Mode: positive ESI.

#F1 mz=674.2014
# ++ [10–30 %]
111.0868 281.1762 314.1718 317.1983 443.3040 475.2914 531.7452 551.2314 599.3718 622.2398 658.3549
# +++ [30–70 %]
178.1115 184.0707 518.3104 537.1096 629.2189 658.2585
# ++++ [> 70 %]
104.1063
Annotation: Low-mass fragments fit 104.1063 C5H14NO+. Possible markers: 104.1063 (choline). tR 16.8 min.

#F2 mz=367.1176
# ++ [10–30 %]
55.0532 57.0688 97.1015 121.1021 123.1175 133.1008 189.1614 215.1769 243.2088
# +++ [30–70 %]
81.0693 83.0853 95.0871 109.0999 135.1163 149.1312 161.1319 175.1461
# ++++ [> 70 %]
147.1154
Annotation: Low-mass fragments fit 161.1319 C12H17+, 149.1312 C11H17+, 135.1163 C10H15+, 133.1008 C10H13+, 123.1175 C9H15+, 97.1015 C7H13+, 83.0853 C6H11+, 81.0693 C6H9+, 57.0688 C4H9+, 55.0532 C4H7+. tR 16.8 min.

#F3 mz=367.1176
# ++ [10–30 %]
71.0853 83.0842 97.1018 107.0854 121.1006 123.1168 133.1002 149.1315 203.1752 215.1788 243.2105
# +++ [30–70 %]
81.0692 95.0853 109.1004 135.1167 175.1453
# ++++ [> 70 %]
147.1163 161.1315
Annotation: Ranked ion formulas (unconfirmed): C21H19O6+ 0.69. If C21H19O6+: fragment formulas: 133.1002 C10H13+, 121.1006 C9H13+, 107.0854 C8H11+, 95.0853 C7H11+, 81.0692 C6H9+, 71.0853 C5H11+. tR 16.9 min.

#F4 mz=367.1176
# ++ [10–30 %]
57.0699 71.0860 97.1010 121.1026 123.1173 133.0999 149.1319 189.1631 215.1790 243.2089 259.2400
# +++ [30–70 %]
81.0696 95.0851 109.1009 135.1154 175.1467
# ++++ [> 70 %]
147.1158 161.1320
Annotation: Ranked ion formulas (unconfirmed): C21H19O6+ 0.65. The first would be C21H18O6 as [M+H]+. If C21H19O6+: fragments: 133.0999 C10H13+, 95.0851 C7H11+, 81.0696 C6H9+, 71.0860 C5H11+, 57.0699 C4H9+. tR 16.9 min.

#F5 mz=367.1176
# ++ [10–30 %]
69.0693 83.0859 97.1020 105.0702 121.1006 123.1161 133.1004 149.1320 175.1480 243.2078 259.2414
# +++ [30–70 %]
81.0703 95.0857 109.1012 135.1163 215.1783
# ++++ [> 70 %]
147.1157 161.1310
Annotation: Low-mass fragments fit 149.1320 C11H17+, 147.1157 C11H15+, 135.1163 C10H15+, 133.1004 C10H13+, 123.1161 C9H15+, 121.1006 C9H13+, 109.1012 C8H13+, 105.0702 C8H9+, 95.0857 C7H11+, 83.0859 C6H11+, 81.0703 C6H9+, 69.0693 C5H9+. tR 17.0 min.

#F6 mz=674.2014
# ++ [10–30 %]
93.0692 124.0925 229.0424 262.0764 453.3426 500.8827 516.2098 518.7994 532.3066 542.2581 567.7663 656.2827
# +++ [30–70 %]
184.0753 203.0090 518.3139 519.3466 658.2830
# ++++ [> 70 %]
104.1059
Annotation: Low-mass fragments fit 104.1059 C5H14NO+, 93.0692 C7H9+. Possible markers: 104.1059 (choline). tR 17.0 min.

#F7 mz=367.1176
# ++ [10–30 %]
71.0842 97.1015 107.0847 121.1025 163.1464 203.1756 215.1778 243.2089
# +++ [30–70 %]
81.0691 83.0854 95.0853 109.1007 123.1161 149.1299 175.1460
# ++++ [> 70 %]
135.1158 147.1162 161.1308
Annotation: Low-mass fragments fit 147.1162 C11H15+, 135.1158 C10H15+, 123.1161 C9H15+, 109.1007 C8H13+, 107.0847 C8H11+, 97.1015 C7H13+, 95.0853 C7H11+, 83.0854 C6H11+, 81.0691 C6H9+. tR 17.0 min.

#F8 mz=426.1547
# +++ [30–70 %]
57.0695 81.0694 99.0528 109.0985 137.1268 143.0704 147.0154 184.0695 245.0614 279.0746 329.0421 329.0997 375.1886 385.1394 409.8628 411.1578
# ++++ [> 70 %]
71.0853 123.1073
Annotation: Low-mass fragments fit 143.0704 C7H11O3+, 81.0694 C6H9+, 71.0853 C5H11+, 57.0695 C4H9+. tR 17.1 min.

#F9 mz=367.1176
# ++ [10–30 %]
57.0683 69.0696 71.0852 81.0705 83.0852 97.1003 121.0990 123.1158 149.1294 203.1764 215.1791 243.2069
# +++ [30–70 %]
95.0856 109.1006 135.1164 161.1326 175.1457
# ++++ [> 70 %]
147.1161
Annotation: Tentative composition C21H19O6+. Another ion of the same compound would help confirm this. tR 17.1 min.

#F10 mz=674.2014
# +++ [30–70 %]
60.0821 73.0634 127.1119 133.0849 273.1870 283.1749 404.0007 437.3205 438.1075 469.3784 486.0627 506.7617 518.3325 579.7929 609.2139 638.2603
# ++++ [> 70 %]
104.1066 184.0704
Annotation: Low-mass fragments fit 127.1119 C8H15O+, 104.1066 C5H14NO+. Possible markers: 104.1066 (choline). tR 17.1 min.

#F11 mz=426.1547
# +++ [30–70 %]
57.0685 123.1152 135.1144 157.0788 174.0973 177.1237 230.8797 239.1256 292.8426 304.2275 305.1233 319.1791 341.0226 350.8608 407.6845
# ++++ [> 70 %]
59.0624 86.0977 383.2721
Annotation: Not annotated. tR 17.1 min.

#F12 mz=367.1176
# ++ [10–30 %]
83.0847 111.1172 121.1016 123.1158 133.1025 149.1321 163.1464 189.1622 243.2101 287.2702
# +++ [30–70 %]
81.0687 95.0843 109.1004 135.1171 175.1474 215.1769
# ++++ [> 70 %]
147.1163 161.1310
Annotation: Ranked ion formulas (unconfirmed): C21H19O6+ 0.68. The first would be C21H18O6 as [M+H]+. If C21H19O6+: peaks explained: 121.1016 C9H13+, 95.0843 C7H11+, 83.0847 C6H11+, 81.0687 C6H9+. tR 17.2 min.

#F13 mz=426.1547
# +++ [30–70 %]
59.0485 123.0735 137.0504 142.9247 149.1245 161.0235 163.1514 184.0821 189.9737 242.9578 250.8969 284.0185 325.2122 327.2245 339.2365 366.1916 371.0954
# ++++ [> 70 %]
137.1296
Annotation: Low-mass fragments fit 59.0485 C3H7O+. tR 17.2 min.

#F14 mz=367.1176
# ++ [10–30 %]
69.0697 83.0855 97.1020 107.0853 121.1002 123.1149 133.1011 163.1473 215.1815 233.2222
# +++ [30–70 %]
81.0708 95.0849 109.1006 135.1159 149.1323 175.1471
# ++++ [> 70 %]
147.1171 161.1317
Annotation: Tentative composition C21H19O6+. Another ion of the same compound would help confirm this. tR 17.2 min.

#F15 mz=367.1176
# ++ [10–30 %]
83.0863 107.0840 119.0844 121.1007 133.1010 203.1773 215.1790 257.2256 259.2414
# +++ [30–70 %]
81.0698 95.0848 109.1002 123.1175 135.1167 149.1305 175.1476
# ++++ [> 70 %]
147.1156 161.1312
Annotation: Ranked ion formulas (unconfirmed): C21H19O6+ 0.57; C22H23OS2+ 0.14. If C21H19O6+: main product ions: 133.1010 C10H13+, 121.1007 C9H13+, 119.0844 C9H11+, 95.0848 C7H11+, 81.0698 C6H9+. tR 17.3 min.

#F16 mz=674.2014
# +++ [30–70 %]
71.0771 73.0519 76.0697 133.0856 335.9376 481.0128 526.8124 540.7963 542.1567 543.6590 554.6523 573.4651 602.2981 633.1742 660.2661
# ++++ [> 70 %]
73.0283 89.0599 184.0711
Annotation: Neutral losses: C5H8O4 to 542.1567. Low-mass fragments fit 89.0599 C4H9O2+, 73.0283 C3H5O2+. Possible markers: 89.0599 (polyethylene glycol unit). tR 17.3 min.

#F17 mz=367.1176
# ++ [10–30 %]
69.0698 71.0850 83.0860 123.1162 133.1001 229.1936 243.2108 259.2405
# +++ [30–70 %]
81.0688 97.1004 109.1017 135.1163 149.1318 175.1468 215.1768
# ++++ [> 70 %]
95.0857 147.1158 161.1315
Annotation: Ranked ion formulas (unconfirmed): C21H19O6+ 0.73. If C21H19O6+: main product ions: 133.1001 C10H13+, 95.0857 C7H11+, 83.0860 C6H11+, 81.0688 C6H9+, 71.0850 C5H11+, 69.0698 C5H9+. tR 17.4 min.

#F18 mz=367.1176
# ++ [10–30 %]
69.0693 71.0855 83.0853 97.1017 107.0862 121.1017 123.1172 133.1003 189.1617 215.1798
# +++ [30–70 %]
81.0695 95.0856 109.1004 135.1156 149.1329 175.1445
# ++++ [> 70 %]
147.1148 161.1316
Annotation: Low-mass fragments fit 161.1316 C12H17+, 149.1329 C11H17+, 135.1156 C10H15+, 133.1003 C10H13+, 123.1172 C9H15+, 121.1017 C9H13+, 109.1004 C8H13+, 107.0862 C8H11+, 97.1017 C7H13+, 95.0856 C7H11+, 83.0853 C6H11+, 81.0695 C6H9+, 71.0855 C5H11+, 69.0693 C5H9+. tR 17.5 min.

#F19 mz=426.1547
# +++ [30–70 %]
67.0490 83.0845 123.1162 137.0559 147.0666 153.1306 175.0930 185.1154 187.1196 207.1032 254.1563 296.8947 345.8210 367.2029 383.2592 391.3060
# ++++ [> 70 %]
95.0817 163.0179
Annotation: Low-mass fragments fit 123.1162 C9H15+, 83.0845 C6H11+. tR 17.5 min.

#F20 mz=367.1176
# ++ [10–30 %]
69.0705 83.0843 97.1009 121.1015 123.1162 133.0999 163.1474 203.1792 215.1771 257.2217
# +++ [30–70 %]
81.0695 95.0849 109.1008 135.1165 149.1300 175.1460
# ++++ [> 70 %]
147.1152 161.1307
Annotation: Low-mass fragments fit 163.1474 C12H19+, 135.1165 C10H15+, 123.1162 C9H15+, 121.1015 C9H13+, 109.1008 C8H13+, 97.1009 C7H13+, 95.0849 C7H11+, 81.0695 C6H9+, 69.0705 C5H9+. tR 17.5 min.

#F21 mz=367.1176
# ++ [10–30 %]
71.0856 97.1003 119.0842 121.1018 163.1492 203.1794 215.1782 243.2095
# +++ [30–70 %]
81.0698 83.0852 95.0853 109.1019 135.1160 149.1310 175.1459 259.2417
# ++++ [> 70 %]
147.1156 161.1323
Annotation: Low-mass fragments fit 161.1323 C12H17+, 147.1156 C11H15+, 135.1160 C10H15+, 121.1018 C9H13+, 97.1003 C7H13+, 95.0853 C7H11+, 83.0852 C6H11+, 81.0698 C6H9+, 71.0856 C5H11+. tR 17.6 min.

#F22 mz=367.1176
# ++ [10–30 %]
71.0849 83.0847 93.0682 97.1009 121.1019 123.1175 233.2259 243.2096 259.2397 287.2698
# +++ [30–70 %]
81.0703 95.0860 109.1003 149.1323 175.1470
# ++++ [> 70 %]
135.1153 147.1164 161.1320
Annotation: Low-mass fragments fit 161.1320 C12H17+, 149.1323 C11H17+, 147.1164 C11H15+, 123.1175 C9H15+, 109.1003 C8H13+, 97.1009 C7H13+, 95.0860 C7H11+, 83.0847 C6H11+, 81.0703 C6H9+, 71.0849 C5H11+. tR 17.6 min.

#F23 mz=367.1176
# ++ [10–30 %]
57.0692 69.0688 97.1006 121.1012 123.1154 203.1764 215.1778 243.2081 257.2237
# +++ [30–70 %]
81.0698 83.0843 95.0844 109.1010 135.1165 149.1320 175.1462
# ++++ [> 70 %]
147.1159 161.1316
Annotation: Ranked ion formulas (unconfirmed): C21H19O6+ 0.66. If C21H19O6+: main product ions: 121.1012 C9H13+, 95.0844 C7H11+, 83.0843 C6H11+, 81.0698 C6H9+, 69.0688 C5H9+, 57.0692 C4H9+. tR 17.7 min.

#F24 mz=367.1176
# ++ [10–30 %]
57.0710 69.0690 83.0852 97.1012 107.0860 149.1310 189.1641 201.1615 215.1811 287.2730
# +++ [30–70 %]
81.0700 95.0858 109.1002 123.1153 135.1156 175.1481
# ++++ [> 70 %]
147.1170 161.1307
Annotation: Low-mass fragments fit 147.1170 C11H15+, 135.1156 C10H15+, 109.1002 C8H13+, 107.0860 C8H11+, 97.1012 C7H13+, 95.0858 C7H11+, 83.0852 C6H11+, 81.0700 C6H9+, 69.0690 C5H9+. tR 17.7 min.

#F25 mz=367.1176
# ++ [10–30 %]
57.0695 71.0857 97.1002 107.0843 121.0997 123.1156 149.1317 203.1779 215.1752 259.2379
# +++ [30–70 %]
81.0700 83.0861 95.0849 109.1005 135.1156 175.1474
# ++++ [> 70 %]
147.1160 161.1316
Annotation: Ranked ion formulas (unconfirmed): C21H19O6+ 0.74; C14H24O9P+ 0.09. If C21H19O6+: main product ions: 107.0843 C8H11+, 95.0849 C7H11+, 83.0861 C6H11+, 81.0700 C6H9+, 71.0857 C5H11+, 57.0695 C4H9+. tR 17.8 min.

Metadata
Source: Homo sapiens
Acquired on: 6520 Quadrupole Time-of-Flight LC/MS
Preparation in this study: Curcumin incubated with human liver microsomes in vitro; analysed by LC-QTOF MS on an Agilent 6520.
Study design: In vitro metabolism of curcumin by human liver microsomes, analysed by LC-MS to detect curcumin metabolites.
Material: human liver microsomes
Setting: in vitro incubation
Treatment: curcumin
Data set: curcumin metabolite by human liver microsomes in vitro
Tags: curcumin, metabolite
Accession: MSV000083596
